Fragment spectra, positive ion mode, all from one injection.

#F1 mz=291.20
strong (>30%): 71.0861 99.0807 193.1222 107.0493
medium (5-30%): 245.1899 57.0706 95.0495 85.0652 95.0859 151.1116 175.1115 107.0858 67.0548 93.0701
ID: Small ions: 99.0807 C6H11O+, 85.0652 C5H9O+, 71.0861 C5H11+, 67.0548 C5H7+, 57.0706 C4H9+. Formula: undetermined. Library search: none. Retention time: 4.9 min.

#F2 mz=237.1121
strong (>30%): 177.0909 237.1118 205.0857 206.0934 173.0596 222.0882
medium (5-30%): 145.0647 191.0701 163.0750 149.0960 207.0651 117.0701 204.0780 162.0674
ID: Small ions: 117.0701 C9H9+. Formula: undetermined. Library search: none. Retention time: 4.9 min.

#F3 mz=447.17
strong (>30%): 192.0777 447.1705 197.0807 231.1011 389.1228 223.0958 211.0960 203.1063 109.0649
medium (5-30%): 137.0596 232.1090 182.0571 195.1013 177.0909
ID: Formula: undetermined. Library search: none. Retention time: 4.9 min.

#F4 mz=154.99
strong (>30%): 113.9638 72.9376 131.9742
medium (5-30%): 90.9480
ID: Reads as inorganic or metal-containing ion. (p = 0.80). Retention time: 4.8 min.

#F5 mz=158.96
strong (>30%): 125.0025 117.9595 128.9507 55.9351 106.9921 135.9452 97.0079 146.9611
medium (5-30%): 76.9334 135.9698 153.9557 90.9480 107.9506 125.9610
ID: Reads as calcium adduct ion (CaC4H2NO2Na+). (p = 0.69). Retention time: 4.8 min.

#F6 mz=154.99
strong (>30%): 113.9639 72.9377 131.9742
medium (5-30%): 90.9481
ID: Reads as inorganic or metal-containing ion. (p = 0.80). Retention time: 4.9 min.

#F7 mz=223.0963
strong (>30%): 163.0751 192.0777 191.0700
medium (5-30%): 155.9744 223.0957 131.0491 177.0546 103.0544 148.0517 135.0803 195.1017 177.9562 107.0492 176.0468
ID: Small ions: 103.0544 C8H7+. Formula: undetermined. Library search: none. Retention time: 4.8 min.

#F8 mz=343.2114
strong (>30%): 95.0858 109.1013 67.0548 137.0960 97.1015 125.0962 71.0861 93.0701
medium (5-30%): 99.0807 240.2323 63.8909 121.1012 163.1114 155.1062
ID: Small ions: 121.1012 C9H13+, 109.1013 C8H13+, 99.0807 C6H11O+, 97.1015 C7H13+, 95.0858 C7H11+, 93.0701 C7H9+, 71.0861 C5H11+, 67.0548 C5H7+. Formula: undetermined. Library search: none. Retention time: 4.9 min.

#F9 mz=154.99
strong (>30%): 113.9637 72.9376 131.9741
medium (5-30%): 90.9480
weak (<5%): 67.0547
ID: Reads as inorganic or metal-containing ion. (p = 0.80). Retention time: 4.8 min.

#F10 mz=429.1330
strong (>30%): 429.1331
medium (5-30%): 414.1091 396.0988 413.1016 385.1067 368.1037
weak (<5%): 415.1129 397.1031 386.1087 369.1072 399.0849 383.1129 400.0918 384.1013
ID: Formula: undetermined. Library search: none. Retention time: 5.0 min.

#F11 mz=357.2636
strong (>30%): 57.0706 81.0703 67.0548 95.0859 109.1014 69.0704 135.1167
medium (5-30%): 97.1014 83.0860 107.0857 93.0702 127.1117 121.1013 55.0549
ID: Small ions: 135.1167 C10H15+, 121.1013 C9H13+, 109.1014 C8H13+, 107.0857 C8H11+, 97.1014 C7H13+, 95.0859 C7H11+, 93.0702 C7H9+, 83.0860 C6H11+, 81.0703 C6H9+, 69.0704 C5H9+, 67.0548 C5H7+, 57.0706 C4H9+, 55.0549 C4H7+. Formula: undetermined. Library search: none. Retention time: 5.0 min.

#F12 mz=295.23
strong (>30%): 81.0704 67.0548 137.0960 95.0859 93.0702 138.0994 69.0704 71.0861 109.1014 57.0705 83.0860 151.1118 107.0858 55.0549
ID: Small ions: 95.0859 C7H11+, 93.0702 C7H9+, 83.0860 C6H11+, 81.0704 C6H9+, 71.0861 C5H11+, 69.0704 C5H9+, 67.0548 C5H7+, 57.0705 C4H9+, 55.0549 C4H7+. Formula: undetermined. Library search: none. Retention time: 4.9 min.

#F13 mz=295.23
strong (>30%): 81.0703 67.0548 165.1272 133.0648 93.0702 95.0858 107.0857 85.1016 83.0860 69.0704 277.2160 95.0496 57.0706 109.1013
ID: Small ions: 95.0858 C7H11+, 95.0496 C6H7O+, 93.0702 C7H9+, 85.1016 C6H13+, 83.0860 C6H11+, 81.0703 C6H9+, 69.0704 C5H9+, 67.0548 C5H7+, 57.0706 C4H9+. Formula: undetermined. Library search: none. Retention time: 4.9 min.

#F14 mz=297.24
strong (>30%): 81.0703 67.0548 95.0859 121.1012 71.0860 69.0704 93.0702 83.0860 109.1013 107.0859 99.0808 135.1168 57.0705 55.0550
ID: Small ions: 95.0859 C7H11+, 93.0702 C7H9+, 83.0860 C6H11+, 81.0703 C6H9+, 71.0860 C5H11+, 69.0704 C5H9+, 67.0548 C5H7+, 57.0705 C4H9+, 55.0550 C4H7+. Formula: undetermined. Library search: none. Retention time: 4.8 min.

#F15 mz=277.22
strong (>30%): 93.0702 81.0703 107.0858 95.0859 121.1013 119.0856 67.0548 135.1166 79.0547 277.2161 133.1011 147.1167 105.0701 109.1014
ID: Small ions: 67.0548 C5H7+. Formula: undetermined. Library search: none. Retention time: 4.8 min.

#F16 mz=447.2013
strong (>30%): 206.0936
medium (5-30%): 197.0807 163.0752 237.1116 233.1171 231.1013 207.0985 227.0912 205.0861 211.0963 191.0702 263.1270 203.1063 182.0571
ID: Formula: undetermined. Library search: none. Retention time: 5.0 min.

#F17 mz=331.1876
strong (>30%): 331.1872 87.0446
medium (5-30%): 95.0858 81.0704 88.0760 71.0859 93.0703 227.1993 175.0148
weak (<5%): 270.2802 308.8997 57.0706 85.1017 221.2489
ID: Small ions: 95.0858 C7H11+, 93.0703 C7H9+, 88.0760 C4H10NO+, 87.0446 C4H7O2+, 85.1017 C6H13+, 81.0704 C6H9+, 71.0859 C5H11+, 57.0706 C4H9+. Formula: undetermined. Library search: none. Retention time: 4.9 min.

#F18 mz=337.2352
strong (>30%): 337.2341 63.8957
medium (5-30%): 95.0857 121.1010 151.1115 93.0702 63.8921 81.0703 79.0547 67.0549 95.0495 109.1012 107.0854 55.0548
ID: Small ions: 121.1010 C9H13+, 109.1012 C8H13+, 107.0854 C8H11+, 95.0857 C7H11+, 95.0495 C6H7O+, 93.0702 C7H9+, 81.0703 C6H9+, 79.0547 C6H7+, 67.0549 C5H7+, 55.0548 C4H7+. Formula: undetermined. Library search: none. Retention time: 4.9 min.

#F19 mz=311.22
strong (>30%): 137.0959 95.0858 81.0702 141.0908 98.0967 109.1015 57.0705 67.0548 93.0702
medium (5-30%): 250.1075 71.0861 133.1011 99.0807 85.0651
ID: Small ions: 133.1011 C10H13+, 109.1015 C8H13+, 98.0967 C6H12N+, 95.0858 C7H11+, 93.0702 C7H9+, 85.0651 C5H9O+, 81.0702 C6H9+, 71.0861 C5H11+, 67.0548 C5H7+, 57.0705 C4H9+. Formula: undetermined. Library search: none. Retention time: 4.9 min.

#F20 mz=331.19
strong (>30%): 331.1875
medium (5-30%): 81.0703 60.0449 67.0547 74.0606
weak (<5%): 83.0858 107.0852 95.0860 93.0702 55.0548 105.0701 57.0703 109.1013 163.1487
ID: Small ions: 163.1487 C12H19+, 109.1013 C8H13+, 107.0852 C8H11+, 105.0701 C8H9+, 95.0860 C7H11+, 93.0702 C7H9+, 83.0858 C6H11+, 81.0703 C6H9+, 74.0606 C3H8NO+, 67.0547 C5H7+, 60.0449 C2H6NO+, 57.0703 C4H9+, 55.0548 C4H7+. Formula: undetermined. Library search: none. Retention time: 5.0 min.

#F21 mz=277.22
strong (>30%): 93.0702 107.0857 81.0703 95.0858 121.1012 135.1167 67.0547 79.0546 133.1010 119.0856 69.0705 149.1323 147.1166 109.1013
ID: Small ions: 69.0705 C5H9+, 67.0547 C5H7+. Formula: undetermined. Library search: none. Retention time: 4.9 min.

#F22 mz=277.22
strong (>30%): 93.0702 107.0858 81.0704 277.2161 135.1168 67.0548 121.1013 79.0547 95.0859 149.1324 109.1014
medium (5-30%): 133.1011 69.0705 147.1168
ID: Small ions: 69.0705 C5H9+, 67.0548 C5H7+. Formula: undetermined. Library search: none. Retention time: 5.0 min.

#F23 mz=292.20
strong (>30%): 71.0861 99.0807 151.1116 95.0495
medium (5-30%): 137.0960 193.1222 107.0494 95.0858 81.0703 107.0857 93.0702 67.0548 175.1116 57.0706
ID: Small ions: 107.0857 C8H11+, 99.0807 C6H11O+, 95.0858 C7H11+, 95.0495 C6H7O+, 93.0702 C7H9+, 81.0703 C6H9+, 71.0861 C5H11+, 67.0548 C5H7+, 57.0706 C4H9+. Formula: undetermined. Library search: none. Retention time: 5.0 min.

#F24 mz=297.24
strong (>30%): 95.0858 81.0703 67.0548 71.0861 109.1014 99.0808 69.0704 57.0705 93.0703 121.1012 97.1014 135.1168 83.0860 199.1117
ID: Small ions: 97.1014 C7H13+, 95.0858 C7H11+, 93.0703 C7H9+, 83.0860 C6H11+, 81.0703 C6H9+, 71.0861 C5H11+, 69.0704 C5H9+, 67.0548 C5H7+, 57.0705 C4H9+. Formula: undetermined. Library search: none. Retention time: 4.9 min.

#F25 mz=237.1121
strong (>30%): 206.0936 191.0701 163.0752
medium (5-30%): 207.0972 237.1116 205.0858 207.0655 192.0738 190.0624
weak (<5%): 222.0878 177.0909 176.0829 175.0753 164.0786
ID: Formula: undetermined. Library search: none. Retention time: 5.0 min.

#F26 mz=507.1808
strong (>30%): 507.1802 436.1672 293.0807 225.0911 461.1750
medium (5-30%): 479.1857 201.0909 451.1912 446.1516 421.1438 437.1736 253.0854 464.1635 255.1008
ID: Formula: undetermined. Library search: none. Retention time: 4.8 min.

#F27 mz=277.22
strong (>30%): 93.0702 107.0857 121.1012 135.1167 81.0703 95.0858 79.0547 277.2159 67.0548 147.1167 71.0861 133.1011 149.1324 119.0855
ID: Small ions: 71.0861 C5H11+, 67.0548 C5H7+. Formula: undetermined. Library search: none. Retention time: 4.8 min.

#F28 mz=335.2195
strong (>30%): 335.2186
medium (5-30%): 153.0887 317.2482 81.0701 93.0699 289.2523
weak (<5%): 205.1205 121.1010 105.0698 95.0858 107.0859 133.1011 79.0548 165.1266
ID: Small ions: 133.1011 C10H13+, 121.1010 C9H13+, 107.0859 C8H11+, 105.0698 C8H9+, 95.0858 C7H11+, 93.0699 C7H9+, 81.0701 C6H9+, 79.0548 C6H7+. Formula: undetermined. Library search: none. Retention time: 5.0 min.

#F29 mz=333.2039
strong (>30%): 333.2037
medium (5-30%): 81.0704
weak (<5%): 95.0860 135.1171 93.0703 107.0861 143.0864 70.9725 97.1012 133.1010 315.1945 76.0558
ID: Small ions: 135.1171 C10H15+, 133.1010 C10H13+, 107.0861 C8H11+, 97.1012 C7H13+, 95.0860 C7H11+, 93.0703 C7H9+, 81.0704 C6H9+. Formula: undetermined. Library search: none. Retention time: 4.9 min.

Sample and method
Organism: Euphorbiaceae
Mass spectrometer: Q-Exactive Plus
Preparation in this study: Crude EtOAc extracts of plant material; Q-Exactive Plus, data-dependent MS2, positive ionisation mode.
Run details: material: plant crude extract; extract: ethyl acetate; method: Q-Exactive Plus, ddMS2, positive mode; setting: New Caledonia
Dataset: New Caledonian Euphorbiaceae part1
